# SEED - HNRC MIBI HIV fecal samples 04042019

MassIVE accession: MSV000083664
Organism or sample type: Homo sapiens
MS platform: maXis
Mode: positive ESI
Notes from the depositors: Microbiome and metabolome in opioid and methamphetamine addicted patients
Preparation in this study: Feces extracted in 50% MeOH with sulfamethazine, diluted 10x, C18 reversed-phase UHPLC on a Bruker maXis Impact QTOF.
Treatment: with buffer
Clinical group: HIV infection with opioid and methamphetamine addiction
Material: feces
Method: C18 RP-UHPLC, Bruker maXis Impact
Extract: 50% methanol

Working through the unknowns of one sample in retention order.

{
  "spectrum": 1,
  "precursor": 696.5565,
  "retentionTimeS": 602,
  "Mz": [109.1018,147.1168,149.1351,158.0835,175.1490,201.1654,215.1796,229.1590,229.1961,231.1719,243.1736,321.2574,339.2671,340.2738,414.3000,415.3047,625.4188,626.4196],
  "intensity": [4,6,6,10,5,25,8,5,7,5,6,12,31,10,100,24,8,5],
  "ann": ["C8H13+","C11H15+","","","C13H19+","","C16H23+","C16H21O+","C17H25+","","","C24H33+","","","C26H40NO3+","","",""]
}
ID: Ion formula probably C44H74NO5+. This ion alone may not settle the call. Confidence 0.73.

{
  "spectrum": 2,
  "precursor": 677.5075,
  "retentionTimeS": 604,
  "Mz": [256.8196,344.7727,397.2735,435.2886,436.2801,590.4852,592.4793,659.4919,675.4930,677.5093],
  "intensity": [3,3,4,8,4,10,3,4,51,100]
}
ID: The ion is C37H70N2NaO7+. A better scan would help confirm this.

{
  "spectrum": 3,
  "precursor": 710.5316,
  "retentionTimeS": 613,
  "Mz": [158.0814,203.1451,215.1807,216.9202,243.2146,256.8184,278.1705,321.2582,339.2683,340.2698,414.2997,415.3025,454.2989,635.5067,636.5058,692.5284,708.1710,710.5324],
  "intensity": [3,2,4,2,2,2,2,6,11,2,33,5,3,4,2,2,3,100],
  "ann": ["C7H12NO3+","","C16H23+","","","","","C24H33+","C24H35O+","","","","","C42H67O4+","","","","precursor"]
}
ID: Ion C42H73NNaO6+, likely [M+Na]+ of C42H73NO6; structure open. Likely class: Steroids and steroid derivatives. This ion alone may not settle the call. Confidence 0.90.

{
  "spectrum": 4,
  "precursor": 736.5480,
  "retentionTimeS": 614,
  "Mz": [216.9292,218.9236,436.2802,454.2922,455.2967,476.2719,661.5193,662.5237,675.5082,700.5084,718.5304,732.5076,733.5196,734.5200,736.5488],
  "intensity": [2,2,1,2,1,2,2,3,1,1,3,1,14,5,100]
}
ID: Ion C44H75NNaO6+, likely [M+Na]+ of C44H75NO6; structure open.

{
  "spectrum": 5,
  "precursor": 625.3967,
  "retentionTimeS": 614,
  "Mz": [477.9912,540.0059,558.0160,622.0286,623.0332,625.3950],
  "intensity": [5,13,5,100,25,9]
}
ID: Ion formula probably C34H57O10+. The call may need more than this one scan. Much of the strong signal is not assigned to this ion.

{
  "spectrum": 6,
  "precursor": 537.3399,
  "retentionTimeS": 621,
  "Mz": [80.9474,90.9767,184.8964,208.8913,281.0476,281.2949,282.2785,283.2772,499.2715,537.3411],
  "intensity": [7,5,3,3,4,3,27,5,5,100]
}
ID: Ion formula probably C28H50NaO8+. This ion alone may not settle the call.

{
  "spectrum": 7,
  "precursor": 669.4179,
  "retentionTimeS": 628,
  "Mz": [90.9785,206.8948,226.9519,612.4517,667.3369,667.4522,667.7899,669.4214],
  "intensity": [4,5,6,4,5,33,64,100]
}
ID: Ion formula probably C34H62NaO11+. This ion alone may not settle the call.

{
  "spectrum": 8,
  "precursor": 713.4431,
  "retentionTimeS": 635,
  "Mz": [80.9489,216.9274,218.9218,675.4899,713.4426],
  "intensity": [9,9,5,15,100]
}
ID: Ion formula probably C36H66NaO12+. This ion alone may not settle the call.

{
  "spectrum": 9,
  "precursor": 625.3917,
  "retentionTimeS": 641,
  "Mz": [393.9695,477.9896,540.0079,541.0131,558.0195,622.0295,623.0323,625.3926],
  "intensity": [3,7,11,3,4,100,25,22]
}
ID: The ion is C32H58NaO10+. This ion alone may not settle the call. Much of the strong signal is not assigned to this ion.

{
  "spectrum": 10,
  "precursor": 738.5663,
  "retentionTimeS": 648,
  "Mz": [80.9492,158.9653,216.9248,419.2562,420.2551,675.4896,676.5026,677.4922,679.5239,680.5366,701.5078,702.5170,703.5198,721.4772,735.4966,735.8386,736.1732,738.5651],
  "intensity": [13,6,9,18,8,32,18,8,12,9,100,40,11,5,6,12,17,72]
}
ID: Ion formula probably C44H77NNaO6+. This ion alone may not settle the call.

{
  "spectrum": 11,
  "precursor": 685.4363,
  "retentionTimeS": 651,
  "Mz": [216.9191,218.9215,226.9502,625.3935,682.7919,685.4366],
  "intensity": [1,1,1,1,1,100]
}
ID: The ion is C42H63NaO4P+. This ion alone may not settle the call.

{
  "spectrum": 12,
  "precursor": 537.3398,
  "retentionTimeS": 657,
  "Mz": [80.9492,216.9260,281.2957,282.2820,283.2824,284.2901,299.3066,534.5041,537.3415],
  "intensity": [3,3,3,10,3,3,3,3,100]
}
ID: Ion formula probably C28H50NaO8+. This ion alone may not settle the call.

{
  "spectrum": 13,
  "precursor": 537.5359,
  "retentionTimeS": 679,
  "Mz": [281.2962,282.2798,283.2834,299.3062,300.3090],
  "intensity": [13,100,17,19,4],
  "ann": ["C18H37N2+","C18H36NO+","","C18H39N2O+",""]
}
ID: [M+H]+ of C34H68N2O2; a weak lead is N-[2-(hexadecanoylamino)ethyl]hexadecanamide, CCCCCCCCCCCCCCCC(=O)NCCNC(=O)CCCCCCCCCCCCCCC or something close to it. Likely class: Fatty Acyls. Confidence 0.68.
Possible structures for C34H68N2O2 [M+H]+ (probability): N-[2-(hexadecanoylamino)ethyl]hexadecanamide, CCCCCCCCCCCCCCCC(=O)NCCNC(=O)CCCCCCCCCCCCCCC 68%; none of these 32%

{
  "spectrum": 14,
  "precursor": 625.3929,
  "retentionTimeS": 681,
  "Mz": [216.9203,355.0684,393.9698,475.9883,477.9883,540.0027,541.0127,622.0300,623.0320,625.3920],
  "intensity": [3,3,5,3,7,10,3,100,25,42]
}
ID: Ion formula probably C32H58NaO10+. This ion alone may not settle the call. Much of the strong signal is not assigned to this ion.

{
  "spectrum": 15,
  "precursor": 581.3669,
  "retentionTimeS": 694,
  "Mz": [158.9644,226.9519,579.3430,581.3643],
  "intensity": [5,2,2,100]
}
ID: Ion formula probably C30H54NaO9+. This ion alone may not settle the call.
